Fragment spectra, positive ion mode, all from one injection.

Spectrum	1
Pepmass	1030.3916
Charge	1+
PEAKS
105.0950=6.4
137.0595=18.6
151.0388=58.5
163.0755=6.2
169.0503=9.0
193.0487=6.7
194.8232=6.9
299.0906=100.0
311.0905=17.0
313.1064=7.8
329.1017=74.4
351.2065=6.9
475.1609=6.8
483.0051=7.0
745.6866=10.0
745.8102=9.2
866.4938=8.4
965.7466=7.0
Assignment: C50H64NO22+; most likely C25H30O11 as [2M+NH4]+. No structure assigned. Another ion of the same compound would help confirm this. (p = 0.86). tR 4.9 min.

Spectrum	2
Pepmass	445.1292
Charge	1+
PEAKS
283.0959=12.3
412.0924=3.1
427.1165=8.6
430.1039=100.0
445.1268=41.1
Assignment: Peaks explained: 427.1165 C26H19O6+, 283.0959 C17H15O4+. Tentative composition C26H21O7+. (p = 0.61). tR 5.1 min.
Structure candidates for C26H20O7 [M+H]+, most likely first: Artomunoxanthentrione, C=C(C)c1cc2c(=O)c3c(O)cc4c(c3oc2c2c1C(=O)C(OC)=CC2=O)C=CC(C)(C)O4, p=0.13 | CC1(C)c2cc(O)cc(O)c2C(=O)c2c1cc1cc(O)cc(-c3c(O)cccc3O)c1c2O (in silico), p=0.09 | not listed, p=0.78

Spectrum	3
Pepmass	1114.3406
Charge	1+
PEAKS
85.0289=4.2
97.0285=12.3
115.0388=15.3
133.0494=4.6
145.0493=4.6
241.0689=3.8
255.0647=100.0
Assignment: [2M+NH4]+ of C26H28O13; a weak lead is Rubiadinprimeveroside, Cc1c(OC2OC(COC3OCC(O)C(O)C3O)C(O)C(O)C2O)cc2c(c1O)C(=O)c1ccccc1C2=O or something close to it. Class: Anthracenes. Another ion of the same compound would help confirm this. (p = 0.51). tR 5.2 min.

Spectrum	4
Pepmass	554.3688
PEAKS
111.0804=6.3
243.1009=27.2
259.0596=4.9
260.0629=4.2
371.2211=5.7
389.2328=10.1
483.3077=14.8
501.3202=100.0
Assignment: Fragments: 501.3202 C30H45O6+, 243.1009 C15H15O3+. Tentative composition C30H52NO8+. (p = 0.75). tR 5.2 min.

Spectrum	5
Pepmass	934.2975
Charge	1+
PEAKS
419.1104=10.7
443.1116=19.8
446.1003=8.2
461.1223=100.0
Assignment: Tentative composition C43H52NO22+. Another ion of the same compound would help confirm this. (p = 0.66). tR 5.2 min.

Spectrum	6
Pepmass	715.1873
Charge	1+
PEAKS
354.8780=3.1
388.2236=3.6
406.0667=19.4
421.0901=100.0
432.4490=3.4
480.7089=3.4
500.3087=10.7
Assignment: C34H35O17+; most likely C34H34O17 as [M+H]+. No structure assigned. (p = 0.71). tR 5.3 min.
Structure candidates for C34H34O17 [M+H]+, most likely first: Bulbineloneside e, CC(=O)c1c(OC2OCC(O)C(OC3OC(CO)C(O)C(O)C3O)C2O)cc(O)c(-c2c(C)cc(O)c3c2C(=O)c2cccc(O)c2C3=O)c1O, p=0.39 | not listed, p=0.61

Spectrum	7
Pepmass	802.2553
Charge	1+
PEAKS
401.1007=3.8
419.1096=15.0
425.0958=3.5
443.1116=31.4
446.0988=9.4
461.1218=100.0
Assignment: Assigned ions: 461.1218 C26H21O8+, 446.0988 C10H24NO18+, 443.1116 C26H19O7+. Tentative composition C38H44NO18+. (p = 0.66). tR 5.4 min.

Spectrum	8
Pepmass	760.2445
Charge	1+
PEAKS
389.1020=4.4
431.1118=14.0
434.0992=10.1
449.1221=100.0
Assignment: Assigned ions: 449.1221 C25H21O8+, 431.1118 C25H19O7+, 389.1020 C23H17O6+. Tentative composition C36H42NO17+. (p = 0.67). tR 5.4 min.

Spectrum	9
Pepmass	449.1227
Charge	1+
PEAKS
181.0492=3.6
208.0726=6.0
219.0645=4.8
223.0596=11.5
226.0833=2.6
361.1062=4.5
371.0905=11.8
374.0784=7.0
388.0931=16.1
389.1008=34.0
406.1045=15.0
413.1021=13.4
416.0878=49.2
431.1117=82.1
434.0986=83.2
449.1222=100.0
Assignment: Mass differences fit H2O to 431.1117, 2 H2O to 413.1021, C2H4O2 to 389.1008. Peaks explained: 431.1117 C25H19O7+, 413.1021 C25H17O6+, 389.1008 C23H17O6+. C25H21O8+; most likely C25H20O8 as [M+H]+. No structure assigned. (p = 0.89). tR 5.4 min.

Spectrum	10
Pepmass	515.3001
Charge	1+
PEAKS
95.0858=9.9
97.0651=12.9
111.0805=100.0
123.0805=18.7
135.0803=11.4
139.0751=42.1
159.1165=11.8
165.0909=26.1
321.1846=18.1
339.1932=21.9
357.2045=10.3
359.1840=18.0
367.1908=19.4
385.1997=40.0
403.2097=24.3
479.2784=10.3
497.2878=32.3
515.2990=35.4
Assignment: Mass differences fit 2 H2O to 479.2784. Fragment formulas: 139.0751 C8H11O2+, 111.0805 C7H11O+. [M+H]+ of C30H42O7; probably Cucurbitacin I, CC(C)(O)C=CC(=O)C(C)(O)C1C(O)CC2(C)C3CC=C4C(C=C(O)C(=O)C4(C)C)C3(C)C(=O)CC12C or a near isomer. Class: Steroids and steroid derivatives. (p = 0.73). tR 5.6 min.
Structure candidates, most likely first: Cucurbitacin I, CC(C)(O)C=CC(=O)C(C)(O)C1C(O)CC2(C)C3CC=C4C(C=C(O)C(=O)C4(C)C)C3(C)C(=O)CC12C as [M+H]+, p=0.44 | 25-deacetylcucurbitacin A, CC(C)(O)C=CC(=O)C(C)(O)C1C(O)CC2(C)C3CC=C4C(CC(O)C(=O)C4(C)C)C3(CO)C(=O)CC12C as [M+H-H2O]+, p=0.04 | not listed, p=0.52

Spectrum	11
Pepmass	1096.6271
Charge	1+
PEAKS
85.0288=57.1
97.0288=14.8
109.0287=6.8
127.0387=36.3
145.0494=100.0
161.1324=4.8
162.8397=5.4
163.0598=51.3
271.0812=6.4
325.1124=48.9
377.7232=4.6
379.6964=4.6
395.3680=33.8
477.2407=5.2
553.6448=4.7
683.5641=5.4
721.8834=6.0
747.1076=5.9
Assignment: Assigned ions: 395.3680 C29H47+, 325.1124 C12H21O10+, 163.0598 C6H11O5+, 145.0494 C6H9O4+, 127.0387 C6H7O3+, 85.0288 C4H5O2+. C53H94NO22+; most likely C53H90O22 as [M+NH4]+. No structure assigned. (p = 0.72). tR 5.8 min.

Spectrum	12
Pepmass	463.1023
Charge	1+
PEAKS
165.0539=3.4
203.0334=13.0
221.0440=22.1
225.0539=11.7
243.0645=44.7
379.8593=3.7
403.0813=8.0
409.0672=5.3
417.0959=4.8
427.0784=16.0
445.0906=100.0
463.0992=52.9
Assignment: Mass differences fit H2O to 445.0906. Candidate ion formulas, none certain: C23H20NaO9+ 0.09. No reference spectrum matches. tR 5.8 min.

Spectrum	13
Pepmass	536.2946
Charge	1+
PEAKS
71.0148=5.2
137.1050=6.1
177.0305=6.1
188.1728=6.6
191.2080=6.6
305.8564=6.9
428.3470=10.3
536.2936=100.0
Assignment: The ion is C25H43N3NaO8+. Another ion of the same compound would help confirm this. tR 6.3 min.

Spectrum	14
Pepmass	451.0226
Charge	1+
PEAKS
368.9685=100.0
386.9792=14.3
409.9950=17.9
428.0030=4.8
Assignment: Reads as inorganic or metal-containing ion. (p = 0.80). tR 6.4 min.

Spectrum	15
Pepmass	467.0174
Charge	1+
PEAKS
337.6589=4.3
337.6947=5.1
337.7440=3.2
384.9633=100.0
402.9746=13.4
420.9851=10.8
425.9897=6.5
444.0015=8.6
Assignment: Reads as inorganic or metal-containing ion. (p = 0.80). tR 6.8 min.

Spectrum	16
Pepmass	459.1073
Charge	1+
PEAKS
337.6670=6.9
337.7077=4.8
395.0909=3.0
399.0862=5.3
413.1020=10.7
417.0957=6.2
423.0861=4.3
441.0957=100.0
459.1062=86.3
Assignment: Mass differences fit H2O to 441.0957, CH2O2 to 413.1020. Fragments: 441.0957 C26H17O7+, 417.0957 C24H17O7+, 413.1020 C25H17O6+. Tentative composition C26H19O8+. (p = 0.78). tR 6.8 min.

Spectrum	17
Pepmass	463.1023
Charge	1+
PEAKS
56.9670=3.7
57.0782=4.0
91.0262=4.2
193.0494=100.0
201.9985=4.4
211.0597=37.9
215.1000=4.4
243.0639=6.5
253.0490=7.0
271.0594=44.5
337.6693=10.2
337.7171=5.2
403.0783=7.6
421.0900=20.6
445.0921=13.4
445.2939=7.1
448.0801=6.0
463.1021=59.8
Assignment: Mass differences fit H2O to 445.0921. Main product ions: 421.0900 C23H17O8+, 271.0594 C15H11O5+, 211.0597 C10H11O5+, 193.0494 C10H9O4+. Tentative composition C25H19O9+. (p = 0.55). tR 7.3 min.

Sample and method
Species: Phormium tenax
MS platform: Orbitrap Fusion
Material: stem
Setting: botanical garden, adult live plants
Data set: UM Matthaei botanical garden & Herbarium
